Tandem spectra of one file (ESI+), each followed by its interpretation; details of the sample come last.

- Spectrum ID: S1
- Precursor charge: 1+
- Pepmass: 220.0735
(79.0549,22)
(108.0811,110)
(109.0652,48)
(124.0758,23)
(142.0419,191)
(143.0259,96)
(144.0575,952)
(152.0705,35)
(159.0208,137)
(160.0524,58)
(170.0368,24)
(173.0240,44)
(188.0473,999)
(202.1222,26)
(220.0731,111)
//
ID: Losses from the precursor: CH4O to 188.0473. Candidate ion formulas, none certain: C8H15NO4P+ (87% of fragment height); C9H15ClNO3+ (87% of fragment height). Top candidate: [M+H]+ of C8H14NO4P. Under C8H15NO4P+: peaks explained: 188.0473 C7H11NO3P+, 159.0208 C6H8O3P+, 109.0652 C7H9O+, 108.0811 C7H10N+. Retention 157 s.

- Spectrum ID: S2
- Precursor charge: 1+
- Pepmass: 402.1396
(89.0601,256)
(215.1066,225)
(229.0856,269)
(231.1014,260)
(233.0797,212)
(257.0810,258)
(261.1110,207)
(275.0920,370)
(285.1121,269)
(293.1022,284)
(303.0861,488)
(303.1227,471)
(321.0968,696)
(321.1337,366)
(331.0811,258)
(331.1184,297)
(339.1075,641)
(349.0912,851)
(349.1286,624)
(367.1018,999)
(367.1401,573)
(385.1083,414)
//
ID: Likely formula C17H20O10 ([M+NH4]+, ion C17H24NO10+). Retention 161 s.

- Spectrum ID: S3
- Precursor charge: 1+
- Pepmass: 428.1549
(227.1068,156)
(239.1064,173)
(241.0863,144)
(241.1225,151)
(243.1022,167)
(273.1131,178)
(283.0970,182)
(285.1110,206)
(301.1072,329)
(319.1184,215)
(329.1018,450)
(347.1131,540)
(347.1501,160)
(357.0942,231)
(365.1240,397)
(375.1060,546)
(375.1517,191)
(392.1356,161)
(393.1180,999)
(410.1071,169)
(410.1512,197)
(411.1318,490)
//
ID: Likely formula C19H22O10 ([M+NH4]+, ion C19H26NO10+). Retention 161 s.

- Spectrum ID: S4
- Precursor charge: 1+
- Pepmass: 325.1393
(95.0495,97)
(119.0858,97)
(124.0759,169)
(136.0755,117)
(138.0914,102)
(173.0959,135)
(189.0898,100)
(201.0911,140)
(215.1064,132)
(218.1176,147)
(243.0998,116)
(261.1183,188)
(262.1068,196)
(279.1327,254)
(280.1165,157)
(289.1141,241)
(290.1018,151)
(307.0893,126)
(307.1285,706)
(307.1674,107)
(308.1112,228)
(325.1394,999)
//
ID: Composition C15H21N2O6+; not identified further. Retention 162 s.

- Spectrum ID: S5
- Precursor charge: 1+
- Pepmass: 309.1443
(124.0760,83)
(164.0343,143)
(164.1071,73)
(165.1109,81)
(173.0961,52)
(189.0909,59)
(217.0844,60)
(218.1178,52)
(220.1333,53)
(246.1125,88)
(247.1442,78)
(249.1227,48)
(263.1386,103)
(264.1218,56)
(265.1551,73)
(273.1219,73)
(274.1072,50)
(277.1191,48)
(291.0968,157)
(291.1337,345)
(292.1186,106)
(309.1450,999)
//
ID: Composition C15H21N2O5+; not identified further. Retention 163 s.
Fragment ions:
- 124.0760 C7H10NO+
- 164.0343 C8H6NO3+
- 164.1071 C10H14NO+
- 173.0961 C12H13O+
- 189.0909 C12H13O2+
- 218.1178 C13H16NO2+
- 220.1333 C13H18NO2+
- 246.1125 C14H16NO3+
- 247.1442 C14H19N2O2+
- 265.1551 C14H21N2O3+
- 274.1072 C15H16NO4+
- 277.1191 C14H17N2O4+
- 292.1186 C15H18NO5+
- 309.1450 C15H21N2O5+ precursor

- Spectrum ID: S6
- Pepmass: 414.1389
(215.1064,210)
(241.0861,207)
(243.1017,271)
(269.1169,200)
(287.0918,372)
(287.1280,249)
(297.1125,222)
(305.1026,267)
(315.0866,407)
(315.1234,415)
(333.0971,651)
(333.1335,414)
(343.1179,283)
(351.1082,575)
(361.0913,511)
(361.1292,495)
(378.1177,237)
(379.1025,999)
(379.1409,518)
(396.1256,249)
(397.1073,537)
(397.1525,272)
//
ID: Likely formula C18H20O10 ([M+NH4]+, ion C18H24NO10+). Retention 165 s.
Fragment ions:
- 215.1064 C14H15O2+
- 241.0861 C15H13O3+
- 243.1017 C15H15O3+
- 287.0918 C16H15O5+
- 287.1280 C17H19O4+
- 305.1026 C16H17O6+
- 315.0866 C17H15O6+
- 333.0971 C17H17O7+
- 351.1082 C17H19O8+
- 379.1025 C18H19O9+

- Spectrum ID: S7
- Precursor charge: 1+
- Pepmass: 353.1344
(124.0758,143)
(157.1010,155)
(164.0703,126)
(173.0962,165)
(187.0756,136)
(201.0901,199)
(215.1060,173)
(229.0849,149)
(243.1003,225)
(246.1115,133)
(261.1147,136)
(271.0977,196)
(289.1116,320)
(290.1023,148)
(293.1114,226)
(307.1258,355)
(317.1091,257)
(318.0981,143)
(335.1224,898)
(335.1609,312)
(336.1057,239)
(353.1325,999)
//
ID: Losses from the precursor: H2O + NH3 to 318.0981. Low-mass fragments fit 173.0962 C12H13O+, 124.0758 C7H10NO+. Retention 165 s.

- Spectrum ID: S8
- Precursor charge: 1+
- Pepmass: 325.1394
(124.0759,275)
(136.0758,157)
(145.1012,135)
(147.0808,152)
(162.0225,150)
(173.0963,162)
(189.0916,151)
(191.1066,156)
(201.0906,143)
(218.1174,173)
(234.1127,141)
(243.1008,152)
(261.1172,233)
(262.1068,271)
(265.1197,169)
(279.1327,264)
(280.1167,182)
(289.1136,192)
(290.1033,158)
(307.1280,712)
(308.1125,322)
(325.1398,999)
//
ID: Composition C15H21N2O6+; not identified further. Retention 168 s.
Fragment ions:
- 124.0759 C7H10NO+
- 136.0758 C8H10NO+
- 145.1012 C11H13+
- 147.0808 C10H11O+
- 173.0963 C12H13O+
- 189.0916 C12H13O2+
- 191.1066 C12H15O2+
- 218.1174 C13H16NO2+
- 234.1127 C13H16NO3+
- 265.1197 C13H17N2O4+
- 290.1033 C15H16NO5+
- 325.1398 C15H21N2O6+ precursor

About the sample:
Source given for the study: environmental samples
MS platform: Q Exactive
Preparation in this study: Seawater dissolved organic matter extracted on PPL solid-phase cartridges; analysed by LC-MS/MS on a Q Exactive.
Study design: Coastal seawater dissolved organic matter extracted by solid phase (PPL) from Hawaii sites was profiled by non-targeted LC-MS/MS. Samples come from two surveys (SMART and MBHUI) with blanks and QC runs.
Setting: coastal survey (MBHUI)
Extract: PPL solid phase extraction
Material: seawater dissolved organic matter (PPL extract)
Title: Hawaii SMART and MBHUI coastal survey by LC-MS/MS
